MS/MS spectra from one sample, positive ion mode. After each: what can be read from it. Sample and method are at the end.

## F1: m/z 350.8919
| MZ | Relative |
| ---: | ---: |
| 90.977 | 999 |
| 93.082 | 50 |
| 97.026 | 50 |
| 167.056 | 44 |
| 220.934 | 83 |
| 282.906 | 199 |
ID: Reads as inorganic or metal-containing ion. (p = 0.80). Retention time: 212 s.

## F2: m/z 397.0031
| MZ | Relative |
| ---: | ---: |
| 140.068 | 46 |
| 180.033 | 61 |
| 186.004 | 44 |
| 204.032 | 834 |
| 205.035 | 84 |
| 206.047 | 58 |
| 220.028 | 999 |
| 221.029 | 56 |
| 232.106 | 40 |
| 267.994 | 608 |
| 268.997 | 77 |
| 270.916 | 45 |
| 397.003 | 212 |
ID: Ion C14H11Cl2N6O2S+, likely [M+H]+ of C14H10Cl2N6O2S; structure open. Likely class: Benzene and substituted derivatives. A better scan would help confirm this. (p = 0.72). Retention time: 211 s.

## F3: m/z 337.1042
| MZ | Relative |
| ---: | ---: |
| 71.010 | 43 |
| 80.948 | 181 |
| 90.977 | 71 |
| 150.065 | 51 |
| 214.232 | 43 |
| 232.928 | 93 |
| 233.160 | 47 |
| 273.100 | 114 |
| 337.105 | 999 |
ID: Tentative composition C18H18NaO5+. A better scan would help confirm this. Retention time: 211 s.

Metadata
Organism: Mus musculus
Mass spectrometer: Q Exactive
Sample metadata: run type: standard; material: feces; method: C18 UHPLC, Q Exactive, positive mode; strain: C57BL/6N
Study: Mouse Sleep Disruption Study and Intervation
